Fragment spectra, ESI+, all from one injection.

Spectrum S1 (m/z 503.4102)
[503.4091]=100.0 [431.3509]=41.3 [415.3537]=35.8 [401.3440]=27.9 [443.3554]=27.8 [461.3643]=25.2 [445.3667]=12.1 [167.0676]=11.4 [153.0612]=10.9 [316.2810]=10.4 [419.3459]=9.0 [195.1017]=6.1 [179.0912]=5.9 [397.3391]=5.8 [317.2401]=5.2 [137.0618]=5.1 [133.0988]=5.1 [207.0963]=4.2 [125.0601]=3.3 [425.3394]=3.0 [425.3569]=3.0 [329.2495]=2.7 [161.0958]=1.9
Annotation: Mass differences fit C3H6 to 461.3643. Low-mass fragments fit 125.0601 C7H9O2+. Retention time: 5.7 min.

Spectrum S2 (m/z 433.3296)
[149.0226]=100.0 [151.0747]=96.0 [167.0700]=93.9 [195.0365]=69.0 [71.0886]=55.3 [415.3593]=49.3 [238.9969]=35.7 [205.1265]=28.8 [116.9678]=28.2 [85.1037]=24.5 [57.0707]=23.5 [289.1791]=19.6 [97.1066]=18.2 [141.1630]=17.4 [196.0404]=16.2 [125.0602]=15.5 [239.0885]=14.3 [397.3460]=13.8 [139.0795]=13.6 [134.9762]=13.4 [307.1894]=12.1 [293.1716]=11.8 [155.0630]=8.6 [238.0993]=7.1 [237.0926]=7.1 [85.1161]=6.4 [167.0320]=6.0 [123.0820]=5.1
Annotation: Ion formula probably C27H45O4+. This scan alone may not settle the call. Retention time: 5.2 min.

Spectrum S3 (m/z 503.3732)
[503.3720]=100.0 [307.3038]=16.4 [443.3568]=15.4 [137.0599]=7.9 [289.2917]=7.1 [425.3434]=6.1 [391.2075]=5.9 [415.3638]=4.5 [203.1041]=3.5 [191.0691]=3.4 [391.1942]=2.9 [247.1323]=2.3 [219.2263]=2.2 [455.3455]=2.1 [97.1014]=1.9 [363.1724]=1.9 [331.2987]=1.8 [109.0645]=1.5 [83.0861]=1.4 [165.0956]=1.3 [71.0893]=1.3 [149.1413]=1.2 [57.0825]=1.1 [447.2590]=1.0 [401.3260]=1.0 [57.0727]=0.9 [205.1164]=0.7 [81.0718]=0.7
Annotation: Ion formula probably C29H52NaO5+. Another ion of the same compound would help confirm this. Retention time: 5.0 min.

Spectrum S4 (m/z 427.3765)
[185.1174]=100.0[C10H17O3+] [165.0918]=30.9[C10H13O2+] [315.2520]=28.5[C18H35O4+] [121.1008]=24.1[C9H13+] [139.1117]=21.1[C9H15O+] [203.1287]=12.6[C10H19O4+] [175.1165]=10.6 [57.0767]=9.7 [149.0954]=9.6[C10H13O+] [233.1562]=9.2 [171.1187]=6.1 [231.1395]=5.6 [412.3275]=5.4 [410.3220]=5.4 [71.0881]=5.4 [157.1026]=5.2 [233.0054]=5.1 [219.1444]=4.9 [148.8840]=4.9 [297.2387]=4.6 [189.1267]=4.6[C13H17O+] [69.0845]=4.3 [410.2205]=4.1 [410.4148]=4.1 [297.2539]=4.0 [399.3369]=4.0
Annotation: Likely formula C26H50O4 ([M+H]+, ion C26H51O4+). Likely class: Fatty Acyls. Estimated probability 0.93. Retention time: 5.5 min.
Chance of each structure for C26H50O4 [M+H]+: 0.07 bis (2ethylhexyl) sebacate, CCCCC(CC)COC(=O)CCCCCCCCC(=O)OCC(CC)CCCC; 0.06 Dioctyl sebacate, CCCCCCCCOC(=O)CCCCCCCCC(=O)OCCCCCCCC; 0.87 other

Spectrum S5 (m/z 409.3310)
[409.3330]=100.0[C25H45O4+ precursor] [165.0905]=14.4[C10H13O2+] [151.0745]=13.5[C9H11O2+] [279.1947]=10.2[C17H27O3+] [293.2086]=9.3 [177.0902]=9.3[C11H13O2+] [391.3207]=9.1[C25H43O3+ loss of H2O] [179.1064]=8.8[C11H15O2+] [191.1069]=8.2[C12H15O2+] [85.1027]=7.9 [195.0352]=7.8 [251.1642]=7.6[C15H23O3+] [163.0748]=6.3[C10H11O2+] [265.1788]=6.3[C16H25O3+] [237.1467]=6.1 [71.0884]=5.8 [233.1516]=5.3 [247.1656]=5.2 [321.2436]=5.2[C20H33O3+ loss of C5H12O] [195.1006]=4.5[C11H15O3+] [307.2300]=4.3 [209.1178]=4.3[C12H17O3+] [57.0729]=4.2 [229.1597]=4.0 [373.3111]=4.0[C25H41O2+ loss of 2 H2O] [116.9704]=3.8 [355.2947]=3.8 [219.1367]=3.7[C14H19O2+] [205.1235]=3.6[C13H17O2+] [317.2437]=3.6 [137.0595]=3.5[C8H9O2+] [99.1179]=3.3 [215.1394]=3.2 [193.1219]=3.1[C12H17O2+] [207.1388]=3.0[C13H19O2+] [181.0835]=2.8
Annotation: Ion formula probably C25H45O4+. This scan alone may not settle the call. Estimated probability 0.69. Retention time: 5.0 min.

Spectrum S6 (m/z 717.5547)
[717.5516]=100.0[C39H78N2O7P+ precursor] [184.0728]=29.6[C5H15NO4P+] [699.5475]=3.9[C39H76N2O6P+ loss of H2O] [468.3745]=2.7 [699.4775]=2.1 [384.2451]=1.9 [615.5043]=1.8 [682.5266]=1.7 [468.4086]=1.6 [383.2352]=1.4
Annotation: Likely formula C39H77N2O7P ([M+H]+, ion C39H78N2O7P+). This scan alone may not settle the call. Estimated probability 0.71. Retention time: 5.0 min.

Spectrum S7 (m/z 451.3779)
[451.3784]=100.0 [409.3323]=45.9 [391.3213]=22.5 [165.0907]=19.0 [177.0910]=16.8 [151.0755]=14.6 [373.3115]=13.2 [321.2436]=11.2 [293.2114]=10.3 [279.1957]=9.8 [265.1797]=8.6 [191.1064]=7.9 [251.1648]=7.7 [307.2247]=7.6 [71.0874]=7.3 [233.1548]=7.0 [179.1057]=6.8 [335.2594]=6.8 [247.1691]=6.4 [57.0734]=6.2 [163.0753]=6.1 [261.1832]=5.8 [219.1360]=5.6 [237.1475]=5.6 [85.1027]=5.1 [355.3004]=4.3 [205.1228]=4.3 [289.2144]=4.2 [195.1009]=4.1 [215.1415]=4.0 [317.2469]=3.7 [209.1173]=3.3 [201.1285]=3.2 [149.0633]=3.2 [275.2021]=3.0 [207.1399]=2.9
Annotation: Mass differences fit C3H6 to 409.3323. Candidate ion formulas, none certain: C28H51O4+ (88% of fragment height). Under C28H51O4+: fragments: 409.3323 C25H45O4+, 391.3213 C25H43O3+, 373.3115 C25H41O2+, 355.3004 C25H39O+, 335.2594 C21H35O3+, 321.2436 C20H33O3+, 293.2114 C18H29O3+, 279.1957 C17H27O3+, 265.1797 C16H25O3+, 251.1648 C15H23O3+, 247.1691 C16H23O2+, 237.1475 C14H21O3+, 233.1548 C15H21O2+, 209.1173 C12H17O3+, 205.1228 C13H17O2+, 201.1285 C14H17O+, 195.1009 C11H15O3+, 191.1064 C12H15O2+, 179.1057 C11H15O2+, 177.0910 C11H13O2+, 165.0907 C10H13O2+, 163.0753 C10H11O2+, 151.0755 C9H11O2+. Retention time: 5.5 min.

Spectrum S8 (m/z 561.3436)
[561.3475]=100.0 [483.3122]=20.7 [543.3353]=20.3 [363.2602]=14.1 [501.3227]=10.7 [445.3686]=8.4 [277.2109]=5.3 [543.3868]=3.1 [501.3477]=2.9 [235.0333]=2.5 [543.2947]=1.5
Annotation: Mass differences fit H2O to 543.3353, C2H4O2 to 501.3227. Retention time: 5.0 min.

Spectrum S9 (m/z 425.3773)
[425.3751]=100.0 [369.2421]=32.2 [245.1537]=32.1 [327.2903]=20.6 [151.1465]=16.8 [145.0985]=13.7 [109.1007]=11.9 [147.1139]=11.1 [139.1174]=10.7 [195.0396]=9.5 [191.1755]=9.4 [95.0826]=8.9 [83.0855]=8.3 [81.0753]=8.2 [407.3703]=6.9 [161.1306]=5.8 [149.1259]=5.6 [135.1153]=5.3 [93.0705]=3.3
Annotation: Ion formula probably C30H49O+. Another ion of the same compound would help confirm this. Retention time: 5.0 min.

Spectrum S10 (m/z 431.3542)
[167.0702]=100.0[C9H11O3+] [165.0909]=73.0[C10H13O2+] [166.0943]=59.7 [237.0820]=38.3 [151.0749]=25.9[C9H11O2+] [167.0953]=22.1 [195.0353]=21.4 [207.1010]=18.8[C12H15O3+] [403.3513]=16.1 [413.3429]=13.8[C28H45O2+ loss of H2O] [193.0858]=13.5[C11H13O3+] [177.0901]=11.9[C11H13O2+] [221.1165]=11.1[C13H17O3+] [191.1061]=10.9[C12H15O2+] [164.1156]=10.3 [163.1115]=10.2[C11H15O+] [189.0919]=9.7[C12H13O2+] [192.1108]=9.6 [165.0547]=9.5[C9H9O3+] [413.3662]=9.1 [178.0949]=8.9 [179.1041]=8.8 [206.1249]=8.2 [149.0958]=8.2[C10H13O+] [205.1218]=7.9[C13H17O2+] [116.9680]=7.9 [203.1060]=7.8[C13H15O2+] [179.0687]=7.6 [235.1321]=7.5[C14H19O3+] [57.0738]=7.3 [137.0585]=6.9 [71.0879]=6.9 [207.1267]=6.6 [181.0856]=5.8[C10H13O3+] [175.1098]=5.4 [217.1231]=5.3[C14H17O2+]
Annotation: Ion formula probably C28H47O3+. This scan alone may not settle the call. Estimated probability 0.62. Retention time: 5.4 min.
Chance of each structure for C28H46O3 [M+H]+: 0.14 CC(=CCC1=C(O)C(C)=C(C)C(=O)C1=O)CCCC(C)CCCC(C)CCCC(C)C; 0.10 CC1=C(C)C2=C(CCC(C)(CCCC(C)CCCC(C)CCCC(C)C)O2)C(=O)C1=O; 0.76 other

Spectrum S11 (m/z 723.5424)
[723.5404]=100.0[C39H77N2NaO6P+ precursor] [664.4671]=29.7[C36H68NNaO6P+ loss of C3H9N] [540.4762]=20.4
Annotation: A weak lead: SM 34:2;O2, C39H77N2O6P, [M+Na]+. Estimated probability 0.55. Retention time: 5.3 min.

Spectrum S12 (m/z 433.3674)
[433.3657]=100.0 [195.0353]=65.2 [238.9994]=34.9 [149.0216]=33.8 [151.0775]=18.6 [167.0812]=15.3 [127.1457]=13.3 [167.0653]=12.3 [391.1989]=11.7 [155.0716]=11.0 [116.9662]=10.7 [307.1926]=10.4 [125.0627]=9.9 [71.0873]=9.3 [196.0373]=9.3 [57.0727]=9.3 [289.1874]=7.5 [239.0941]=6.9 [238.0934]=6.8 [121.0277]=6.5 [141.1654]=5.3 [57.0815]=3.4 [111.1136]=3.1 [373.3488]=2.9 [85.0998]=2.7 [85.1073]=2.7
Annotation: Ion formula probably C28H49O3+. This scan alone may not settle the call. Much of the strong signal is not assigned to this ion. Retention time: 5.0 min.

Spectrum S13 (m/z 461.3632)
[461.3636]=100.0[C29H49O4+ precursor] [443.3532]=36.6[C29H47O3+ loss of H2O] [419.3559]=25.4 [155.0699]=24.2[C8H11O3+] [153.0543]=13.6[C8H9O3+] [183.0649]=13.5[C9H11O4+] [401.3460]=8.8 [149.0236]=8.8[C8H5O3+] [307.3060]=8.4 [345.3094]=5.9 [293.2311]=5.5 [433.3574]=5.0 [71.0899]=4.0 [137.0590]=3.7[C8H9O2+] [57.0750]=3.6 [425.3356]=3.3 [419.3736]=3.3 [383.3661]=3.1[C28H47+ loss of CH2O4] [165.0885]=3.1 [151.0761]=2.9[C9H11O2+] [139.0738]=2.8 [125.0627]=2.7 [113.0607]=2.5[C6H9O2+] [219.1361]=2.4 [201.1234]=2.3 [195.0326]=2.2
Annotation: Ion formula probably C29H49O4+. Another ion of the same compound would help confirm this. Estimated probability 0.70. Retention time: 5.7 min.

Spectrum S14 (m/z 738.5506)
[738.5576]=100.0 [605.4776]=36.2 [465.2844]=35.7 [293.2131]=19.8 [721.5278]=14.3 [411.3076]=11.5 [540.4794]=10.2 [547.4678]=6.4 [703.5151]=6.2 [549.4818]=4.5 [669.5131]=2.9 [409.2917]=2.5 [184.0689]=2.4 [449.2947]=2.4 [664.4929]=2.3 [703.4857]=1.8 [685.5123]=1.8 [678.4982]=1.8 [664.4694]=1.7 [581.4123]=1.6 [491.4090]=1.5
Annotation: Mass differences fit NH3 to 721.5278, H2O + NH3 to 703.5151. Retention time: 5.3 min.

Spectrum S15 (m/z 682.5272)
[682.5252]=100.0[C39H72NO8+ precursor] [493.3902]=38.1[C30H53O5+] [383.2404]=18.4 [409.2582]=16.8[C23H37O6+] [622.3137]=9.6 [622.3730]=4.4 [155.1049]=3.7 [319.2275]=3.1[C20H31O3+] [509.1781]=2.9 [665.5103]=2.8 [474.3485]=2.8 [467.3687]=2.7 [488.3636]=2.6 [680.3745]=2.5 [664.4984]=2.5 [383.2652]=2.4[C18H39O8+] [260.1932]=2.3 [467.4042]=2.2 [468.3734]=2.1 [665.4883]=1.9 [521.3761]=1.8 [67.0554]=1.8 [467.3829]=1.7
Annotation: Ion formula probably C39H72NO8+. Retention time: 5.0 min.

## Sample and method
Organism listed for the study: Homo sapiens/Rattus norvegicus
Method: QTOF positive mode
Title: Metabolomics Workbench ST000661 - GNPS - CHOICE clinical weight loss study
